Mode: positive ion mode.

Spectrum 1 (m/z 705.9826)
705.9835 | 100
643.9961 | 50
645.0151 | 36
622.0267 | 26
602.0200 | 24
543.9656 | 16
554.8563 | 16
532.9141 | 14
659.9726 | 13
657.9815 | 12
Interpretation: Mass differences fit CH2O2 to 659.9726, CH4S to 657.9815. Retention time: 1.6 min.

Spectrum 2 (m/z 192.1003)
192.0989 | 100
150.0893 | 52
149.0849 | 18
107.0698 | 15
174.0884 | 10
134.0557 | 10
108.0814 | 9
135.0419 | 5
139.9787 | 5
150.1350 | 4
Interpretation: Mass differences fit C2H2O to 150.0893. Fragments with one fitting formula: 108.0814 C7H10N+. Retention time: 2.4 min.

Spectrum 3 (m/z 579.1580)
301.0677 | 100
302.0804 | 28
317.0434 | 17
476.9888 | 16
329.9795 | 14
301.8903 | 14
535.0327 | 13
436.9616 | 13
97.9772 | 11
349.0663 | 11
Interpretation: Tentative formulas, best first: C18H38NaO15P2+ (71% of fragment height). Retention time: 2.6 min.

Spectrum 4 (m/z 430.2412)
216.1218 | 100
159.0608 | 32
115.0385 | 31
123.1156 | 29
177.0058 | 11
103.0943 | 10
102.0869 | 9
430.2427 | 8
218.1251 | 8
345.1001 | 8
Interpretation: [M+H]+ of C21H35NO8, probably COC(=O)CCC(=O)OCCN1C(C)(C)CC(OC(=O)CCC(=O)OC)CC1(C)C. A better scan would help confirm this. Retention time: 3.3 min.
Structure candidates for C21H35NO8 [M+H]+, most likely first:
  COC(=O)CCC(=O)OCCN1C(C)(C)CC(OC(=O)CCC(=O)OC)CC1(C)C, p=0.73
  none of these, p=0.27
Peak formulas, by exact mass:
  430.2427: precursor
  216.1218: C10H18NO4+
  123.1156: C9H15+
  115.0385: C5H7O3+

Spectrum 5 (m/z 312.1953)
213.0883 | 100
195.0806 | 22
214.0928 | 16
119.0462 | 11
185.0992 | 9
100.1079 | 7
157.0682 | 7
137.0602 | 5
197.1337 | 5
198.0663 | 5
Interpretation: Ion formula probably C20H26NO2+. A better scan would help confirm this. Some main peaks are unassigned, so the spectrum may be mixed. Retention time: 3.8 min.

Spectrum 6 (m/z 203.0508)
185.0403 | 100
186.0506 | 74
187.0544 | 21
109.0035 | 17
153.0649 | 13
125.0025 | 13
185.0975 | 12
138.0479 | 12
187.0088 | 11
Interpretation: [M+H]+ of C12H10OS, probably Diphenylsulfoxide, [O-][S+](c1ccccc1)c1ccccc1. Likely class: Benzene and substituted derivatives. A better scan would help confirm this. Retention time: 4.2 min.
Structure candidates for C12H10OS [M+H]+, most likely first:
  Diphenylsulfoxide, [O-][S+](c1ccccc1)c1ccccc1, p=0.71
  none of these, p=0.29
Peak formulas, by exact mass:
  185.0403: C12H9S+ (loss of H2O)

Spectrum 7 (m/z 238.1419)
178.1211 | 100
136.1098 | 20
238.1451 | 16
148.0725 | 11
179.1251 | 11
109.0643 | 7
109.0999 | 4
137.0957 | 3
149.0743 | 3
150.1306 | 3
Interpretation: Ion formula probably C13H20NO3+. A better scan would help confirm this. Retention time: 4.6 min.
Peak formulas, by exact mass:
  238.1451: precursor
  178.1211: C11H16NO+ (loss of C2H4O2)
  109.0999: C8H13+
  109.0643: C7H9O+

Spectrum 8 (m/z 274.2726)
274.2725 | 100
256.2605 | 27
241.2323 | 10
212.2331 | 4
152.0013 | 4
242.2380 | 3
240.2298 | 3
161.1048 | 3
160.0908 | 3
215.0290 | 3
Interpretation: Ion formula probably C16H36NO2+. Retention time: 4.9 min.

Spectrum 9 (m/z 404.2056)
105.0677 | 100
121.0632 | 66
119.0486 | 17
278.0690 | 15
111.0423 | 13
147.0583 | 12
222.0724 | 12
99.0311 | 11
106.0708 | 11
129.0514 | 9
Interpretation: Ion formula probably C22H30NO6+. Some main peaks are unassigned, so the spectrum may be mixed. Retention time: 5.0 min.

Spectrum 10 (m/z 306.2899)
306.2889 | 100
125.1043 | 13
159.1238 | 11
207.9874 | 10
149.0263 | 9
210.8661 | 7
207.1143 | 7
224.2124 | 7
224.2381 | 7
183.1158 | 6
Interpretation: Ion formula probably C19H36N3+. Retention time: 5.4 min.

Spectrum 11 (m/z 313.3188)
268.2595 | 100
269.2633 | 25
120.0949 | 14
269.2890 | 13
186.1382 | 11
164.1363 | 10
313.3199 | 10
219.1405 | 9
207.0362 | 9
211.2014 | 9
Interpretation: Ion formula probably C19H41N2O+. A better scan would help confirm this. Some main peaks are unassigned, so the spectrum may be mixed. Retention time: 5.6 min.

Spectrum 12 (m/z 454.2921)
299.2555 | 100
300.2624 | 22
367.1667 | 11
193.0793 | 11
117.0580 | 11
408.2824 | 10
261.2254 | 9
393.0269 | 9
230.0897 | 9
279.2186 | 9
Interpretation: Tentatively the lipid LPE 16:0 (C21H44NO7P, [M+H]+). A better scan would help confirm this. Retention time: 5.7 min.
Peak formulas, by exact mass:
  299.2555: C18H35O3+

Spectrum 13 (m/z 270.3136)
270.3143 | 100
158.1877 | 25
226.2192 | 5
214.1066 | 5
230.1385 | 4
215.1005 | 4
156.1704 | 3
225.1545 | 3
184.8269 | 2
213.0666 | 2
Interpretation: Ion formula C18H40N+; adduct and structure open. A better scan would help confirm this. Retention time: 5.8 min.

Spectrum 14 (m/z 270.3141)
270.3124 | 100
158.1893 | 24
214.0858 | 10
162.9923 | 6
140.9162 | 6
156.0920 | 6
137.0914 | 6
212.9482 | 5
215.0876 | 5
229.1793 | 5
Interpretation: Ion formula probably C18H40N+. Retention time: 5.8 min.

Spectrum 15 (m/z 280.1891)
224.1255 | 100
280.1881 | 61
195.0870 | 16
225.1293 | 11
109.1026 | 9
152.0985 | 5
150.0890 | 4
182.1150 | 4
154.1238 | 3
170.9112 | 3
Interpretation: Ion formula C16H26NO3+; adduct and structure open. A better scan would help confirm this. Some main peaks are unassigned, so the spectrum may be mixed. Retention time: 6.0 min.

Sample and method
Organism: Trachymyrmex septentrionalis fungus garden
Acquired on: maXis
Preparation in this study: Fungus garden extracted with DCM:MeOH 2:1; UPLC on Kinetex 1.7 um C18 column (50x2.1 mm) with maXis Q-TOF (Bruker) ESI MS/MS.
Study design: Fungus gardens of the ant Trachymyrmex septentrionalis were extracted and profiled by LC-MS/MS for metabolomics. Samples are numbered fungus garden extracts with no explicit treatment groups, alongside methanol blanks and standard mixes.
Sample: method: C18 UHPLC, maXis Q-TOF ESI; material: fungus garden; extract: DCM:MeOH 2:1
Title: 20180213 NSF FGA metadata MassIVE
Accession: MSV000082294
